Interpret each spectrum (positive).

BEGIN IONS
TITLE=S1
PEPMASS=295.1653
84.080 27 C5H10N+
91.052 14
103.054 14 C8H7+ loss of C7H16N2O4
105.070 13 C8H9+ loss of C7H14N2O4
107.048 52 C7H7O+ loss of C8H16N2O3
110.070 9
120.080 36 C8H10N+ loss of C7H13NO4
129.101 17 C6H13N2O+ loss of C9H10O3
130.065 14 C9H8N+ loss of C6H15NO4
130.085 16 C6H12NO2+ loss of C9H11NO2
131.056 20
132.079 32 C9H10N+ loss of C6H13NO4
134.094 8
144.080 23 C10H10N+ loss of C5H13NO4
156.080 11 C11H10N+ loss of C4H13NO4
170.094 9
174.090 8 C11H12NO+ loss of C4H11NO3
198.090 15 C13H12NO+ loss of C2H11NO3
216.099 26
234.112 100 C13H16NO3+ loss of C2H7NO
262.106 28
280.115 19
END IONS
Tentative composition C15H23N2O4+. Estimated probability 0.53. Retention 0.6 min.
Possible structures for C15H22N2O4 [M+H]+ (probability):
  NCCCCC(NC(Cc1ccccc1)C(=O)O)C(=O)O 0.09
  NCCCCC(NC(=O)CCc1ccc(O)cc1)C(=O)O (in silico) 0.08
  something else 0.83

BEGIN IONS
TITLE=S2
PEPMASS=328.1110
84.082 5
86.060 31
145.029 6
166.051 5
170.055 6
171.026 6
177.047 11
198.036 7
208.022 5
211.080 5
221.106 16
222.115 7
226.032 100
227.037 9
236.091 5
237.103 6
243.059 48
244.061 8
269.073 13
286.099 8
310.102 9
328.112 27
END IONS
Tentative composition C17H18N3O2S+. Another ion of the same compound would help confirm this. Retention 3.1 min.

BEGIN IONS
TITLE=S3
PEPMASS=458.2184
160.075 6 C10H10NO+
171.054 46 C10H7N2O+
172.060 4
180.101 6 C10H14NO2+
200.094 15 C12H12N2O+•
201.095 4
203.081 21 C11H11N2O2+
211.085 4 C13H11N2O+
213.102 88 C13H13N2O+
214.106 11
215.080 4 C12H11N2O2+
225.103 4
226.095 5 C13H12N3O+
243.101 11 C15H15O3+
246.123 15 C15H18O3+•
256.144 8
413.196 16 C25H25N4O2+ loss of CH3NO
414.197 6
441.190 16 C26H25N4O3+ loss of NH3
442.194 6
456.204 6
458.218 100 C26H28N5O3+ precursor
END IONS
[M+H]+ of C26H27N5O3; a weak lead is N#Cc1cc2c(CCCCN3CCN(c4ccc5oc(C(N)=O)cc5c4)CC3)c[nH]c2cc1O or something close to it. Likely class: Diazinanes. Estimated probability 0.51. Retention 3.6 min.
Possible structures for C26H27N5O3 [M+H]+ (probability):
  N#Cc1cc2c(CCCCN3CCN(c4ccc5oc(C(N)=O)cc5c4)CC3)c[nH]c2cc1O 0.24
  N#Cc1cc(O)c2[nH]cc(CCCCN3CCN(c4ccc5oc(C(N)=O)cc5c4)CC3)c2c1 (in silico) 0.07
  something else 0.69

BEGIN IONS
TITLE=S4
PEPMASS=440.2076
120.079 4 C8H10N+
136.074 5 C8H10NO+
155.059 8 C10H7N2+
168.080 10 C12H10N+
180.068 11 C12H8N2+•
187.049 4 C10H7N2O2+
193.075 5 C13H9N2+
195.091 100 C13H11N2+
196.095 14
197.105 4 C13H13N2+
203.079 4
209.107 5
215.080 13 C12H11N2O2+
242.092 7 C13H12N3O2+ loss of C13H14N2
243.099 60 C13H13N3O2+•
244.104 13
246.122 6 C13H16N3O2+ loss of C13H10N2
252.146 4
258.122 7 C14H16N3O2+ loss of C12H10N2
284.139 24
285.142 6
440.206 59 C26H26N5O2+ precursor
END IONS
[M+H]+ of C26H25N5O2; best candidate, uncertain: N#Cc1ccc2[nH]cc(C=CCCN3CCN(c4ccc5oc(C(N)=O)cc5c4)CC3)c2c1. Likely class: Diazinanes. Estimated probability 0.67. Retention 3.6 min.
Possible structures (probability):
  N#Cc1ccc2[nH]cc(C=CCCN3CCN(c4ccc5oc(C(N)=O)cc5c4)CC3)c2c1 as [M+H]+ 0.67
  N#Cc1ccc2[nH]cc(C(O)CCCN3CCN(c4ccc5oc(C(N)=O)cc5c4)CC3)c2c1 as [M+H-H2O]+ 0.06
  something else 0.27

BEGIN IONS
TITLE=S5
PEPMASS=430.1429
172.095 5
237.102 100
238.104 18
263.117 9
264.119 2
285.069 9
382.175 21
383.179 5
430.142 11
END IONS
Ion C21H24N3O5S+, likely [M+H]+ of C21H23N3O5S; structure open. Retention 2.8 min.

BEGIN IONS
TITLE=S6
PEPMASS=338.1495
220.099 2
221.107 5 C15H13N2+ loss of C4H7NO3
222.110 1
265.097 47 C16H13N2O2+ (*Cc1c(-c2ccc(C(=O)O)cc2)nc2ccc(C)cn12)
266.104 57 C16H14N2O2+•
267.107 10
293.092 41
294.095 7
338.149 100 C19H20N3O3+ precursor
END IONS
[M+H]+ of C19H19N3O3, probably Zolpidem carboxylic acid, Cc1ccc2nc(-c3ccc(C(=O)O)cc3)c(CC(=O)N(C)C)n2c1. Likely class: Azoles. Estimated probability 0.86. Retention 2.9 min.
Possible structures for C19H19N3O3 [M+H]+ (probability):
  Zolpidem carboxylic acid, Cc1ccc2nc(-c3ccc(C(=O)O)cc3)c(CC(=O)N(C)C)n2c1 0.86
  Cc1ccc(-c2nc3ccc(C(=O)O)cn3c2CC(=O)N(C)C)cc1 0.09
  something else 0.05

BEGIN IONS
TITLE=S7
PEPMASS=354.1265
112.075 2
198.037 8
208.019 3
226.031 100 C13H8NOS+ loss of C6H12N2O
227.034 12
228.027 5
236.025 3
237.102 2
269.074 13
312.117 10
354.128 44 C19H20N3O2S+ precursor
END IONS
Tentative composition C19H20N3O2S+. Estimated probability 0.70. Retention 3.1 min.

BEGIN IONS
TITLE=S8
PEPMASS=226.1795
95.085 4 C7H11+ loss of C6H13NO2
96.041 4
109.052 20 C6H7NO+•
110.058 13
122.060 8 C7H8NO+ loss of C6H16O
150.001 8
156.173 3
180.172 10
183.021 4
184.033 5
195.069 4
196.073 3
199.047 6
208.168 100 C13H22NO+ loss of H2O
209.170 16
END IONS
Tentative composition C13H24NO2+. The call may need more than this one scan. Estimated probability 0.84. Retention 4.8 min.

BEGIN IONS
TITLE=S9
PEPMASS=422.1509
86.095 7 C5H12N+
107.049 6 C7H7O+
110.072 7
118.086 7 C5H12NO2+
120.078 9 C6H11NNa+
126.053 4 C6H8NO2+
136.076 28 C8H10NO+
150.077 7
151.071 9
153.068 4
202.085 5
205.101 4
243.067 4
247.107 19
265.119 18
274.138 4
285.141 5 C17H21N2S+ loss of C4H4NNaO3
287.116 4
314.149 5
341.150 4
390.178 5 C21H25N3NaO3+ loss of S
422.150 100 C21H25N3NaO3S+ precursor
END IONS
[M+Na]+ of C21H25N3O3S; best candidate, uncertain: 7-Hydroxy Quetiapine, OCCOCCN1CCN(C2=Nc3ccc(O)cc3Sc3ccccc32)CC1. Likely class: Benzothiazepines. Another ion of the same compound would help confirm this. Estimated probability 0.60. Retention 2.7 min.

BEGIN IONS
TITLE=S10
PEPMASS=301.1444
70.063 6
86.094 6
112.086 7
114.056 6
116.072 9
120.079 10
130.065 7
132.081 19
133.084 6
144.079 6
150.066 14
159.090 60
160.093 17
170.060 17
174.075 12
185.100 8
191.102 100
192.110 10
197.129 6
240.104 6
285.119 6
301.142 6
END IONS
By mass alone: 159.090 C10H11N2+, 144.079 C10H10N+, 132.081 C9H10N+, 112.086 C5H10N3+. Formula: undetermined. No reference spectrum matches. Retention 2.7 min.

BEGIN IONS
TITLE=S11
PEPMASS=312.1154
130.063 17
171.091 3
180.100 3
195.090 17 C13H11N2+ loss of C4H7NOS
196.074 4 C13H10NO+ loss of C4H8N2S
196.095 4
198.036 9 C12H8NS+ loss of C5H10N2O
220.059 2
221.107 100 C15H13N2+ loss of C2H5NOS
222.110 13
227.062 3
228.048 7
247.121 7 C17H15N2+ loss of H3NOS
264.149 54 C17H18N3+ loss of OS
265.153 11
312.116 12 C17H18N3OS+ precursor
END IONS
[M+H]+ of C17H17N3OS, probably 6-piperazin-1-ylbenzo[b][1,4]benzothiazepine 11-oxide, O=S1c2ccccc2N=C(N2CCNCC2)c2ccccc21. Likely class: Benzothiazepines. Estimated probability 0.74. Retention 3.3 min.
Possible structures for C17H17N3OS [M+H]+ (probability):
  6-piperazin-1-ylbenzo[b][1,4]benzothiazepine 11-oxide, O=S1c2ccccc2N=C(N2CCNCC2)c2ccccc21 0.74
  something else 0.26

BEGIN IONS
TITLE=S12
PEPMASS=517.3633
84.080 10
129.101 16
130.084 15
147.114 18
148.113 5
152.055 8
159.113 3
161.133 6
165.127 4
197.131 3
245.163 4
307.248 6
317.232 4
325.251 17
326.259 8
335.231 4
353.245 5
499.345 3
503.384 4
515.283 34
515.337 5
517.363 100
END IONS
By mass alone: 165.127 C11H17O+, 129.101 C6H13N2O+, 84.080 C5H10N+. Formula: undetermined. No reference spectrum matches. Retention 4.4 min.

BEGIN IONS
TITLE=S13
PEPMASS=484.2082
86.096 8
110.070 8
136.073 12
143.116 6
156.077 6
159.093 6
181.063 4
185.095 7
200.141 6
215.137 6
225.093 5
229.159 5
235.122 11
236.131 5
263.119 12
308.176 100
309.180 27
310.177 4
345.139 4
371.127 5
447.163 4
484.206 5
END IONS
Losses from the precursor: C6H8O6 to 308.176. By mass alone: 110.070 C5H8N3+, 86.096 C5H12N+. Formula: undetermined. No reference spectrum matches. Retention 3.0 min.

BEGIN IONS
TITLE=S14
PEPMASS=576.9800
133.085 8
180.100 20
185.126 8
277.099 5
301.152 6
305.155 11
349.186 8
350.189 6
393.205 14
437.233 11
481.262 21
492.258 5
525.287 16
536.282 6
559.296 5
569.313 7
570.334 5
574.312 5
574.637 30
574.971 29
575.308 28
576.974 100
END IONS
By mass alone: 133.085 C6H13O3+. Formula: undetermined. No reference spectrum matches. Retention 4.2 min.

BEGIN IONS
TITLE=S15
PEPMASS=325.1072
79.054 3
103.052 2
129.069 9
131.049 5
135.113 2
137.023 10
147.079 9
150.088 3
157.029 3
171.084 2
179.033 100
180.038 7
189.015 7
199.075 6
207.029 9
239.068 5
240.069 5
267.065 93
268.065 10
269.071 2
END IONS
By mass alone: 129.069 C10H9+. Formula: undetermined. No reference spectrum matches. Retention 4.7 min.

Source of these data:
Organism: Homo sapiens
Mass spectrometer: maXis
Study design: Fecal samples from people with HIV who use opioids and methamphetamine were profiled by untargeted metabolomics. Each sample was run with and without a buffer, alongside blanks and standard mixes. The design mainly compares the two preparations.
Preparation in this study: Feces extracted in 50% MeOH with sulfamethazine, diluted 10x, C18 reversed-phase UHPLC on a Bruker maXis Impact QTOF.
Extract: 50% methanol
Method: C18 RP-UHPLC, Bruker maXis Impact
Treatment: no buffer
Material: feces
Clinical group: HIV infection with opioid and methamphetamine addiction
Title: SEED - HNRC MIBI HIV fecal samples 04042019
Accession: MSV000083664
